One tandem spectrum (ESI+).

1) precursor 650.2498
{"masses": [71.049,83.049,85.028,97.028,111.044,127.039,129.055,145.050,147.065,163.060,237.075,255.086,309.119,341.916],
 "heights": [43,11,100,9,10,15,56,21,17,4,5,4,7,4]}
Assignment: Likely formula C24H40O19 ([M+NH4]+, ion C24H44NO19+). (p = 0.80). Elutes at 237 s.
Chance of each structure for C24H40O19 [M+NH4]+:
- 0.20 CC1OC(OC2C(OC3C(C(=O)O)OC(COC4OC(CO)C(O)C(O)C4O)C3O)OC(C)C(O)C2O)C(O)C(O)C1O
- 0.08 CC1OC(OC2C(O)C(C)OC(OC3C(O)OC(C)C(O)C3O)C2OC2OC(C(=O)O)C(O)C(O)C2O)C(O)C(O)C1O
- 0.06 CC1OC(OC2C(O)C(C)OC(OC3C(C)OC(O)C(O)C3O)C2O)C(OC2OC(C(=O)O)C(O)C(O)C2O)C(O)C1O
- 0.04 CC1OC(OC2C(O)C(C)OC(OC3C(O)C(C)OC(O)C3O)C2OC2OC(C(=O)O)C(O)C(O)C2O)C(O)C(O)C1O
- 0.03 OCC1OC(OC2C(CO)OC(OC3C(CO)OC(C4C5COC(O5)C(O)C4O)C(O)C3O)C(O)C2O)C(O)C(O)C1O
- 0.59 something else
Assigned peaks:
- m/z 71.049 C4H7O+
- m/z 83.049 C5H7O+
- m/z 85.028 C4H5O2+
- m/z 97.028 C5H5O2+
- m/z 111.044 C6H7O2+
- m/z 127.039 C6H7O3+
- m/z 129.055 C6H9O3+
- m/z 145.050 C6H9O4+
- m/z 147.065 C6H11O4+
- m/z 163.060 C6H11O5+
- m/z 237.075 C12H13O5+
- m/z 255.086 C12H15O6+
- m/z 309.119 C12H21O9+

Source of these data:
Organism or sample type: Homo sapiens
Mass spectrometer: Q Exactive
Preparation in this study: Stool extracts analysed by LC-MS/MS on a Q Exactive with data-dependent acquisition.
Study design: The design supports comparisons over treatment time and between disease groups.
Time: week 2
Clinical group: Crohn's disease
Material: feces
Title: Untargeted Metabolomics Samples UCSD
Keywords: untargeted metabolomics, LCMS
Accession: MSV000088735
